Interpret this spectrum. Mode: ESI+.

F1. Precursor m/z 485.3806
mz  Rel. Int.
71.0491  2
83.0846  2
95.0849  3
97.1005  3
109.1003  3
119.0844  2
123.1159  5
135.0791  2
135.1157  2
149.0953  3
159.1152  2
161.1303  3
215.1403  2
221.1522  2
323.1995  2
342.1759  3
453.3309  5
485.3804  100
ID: Likely formula C26H54O6 ([M+Na]+, ion C26H54NaO6+). Another ion of the same compound would help confirm this. Eluted at 11.2 min.
Peak formulas, by exact mass: 485.3804 C26H54NaO6+ (precursor) | 221.1522 C14H21O2+ | 159.1152 C12H15+ | 149.0953 C10H13O+ | 135.1157 C10H15+ | 135.0791 C9H11O+ | 123.1159 C9H15+ | 119.0844 C9H11+ | 109.1003 C8H13+ | 97.1005 C7H13+ | 95.0849 C7H11+ | 83.0846 C6H11+ | 71.0491 C4H7O+

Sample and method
Source given for the study: environmental samples
Acquired on: LTQ Orbitrap Elite
Sample metadata: site: Border Field; setting: surf zone; material: seawater or river water; latitude and longitude as deposited: 32.54 N, 117.13 W; method: LC-MS/MS positive mode, LTQ Orbitrap Elite; extract: PPL solid-phase extraction
Project: IB2020 Ocean-Air transport Non-targted MS/MS pos mode (partial)
MassIVE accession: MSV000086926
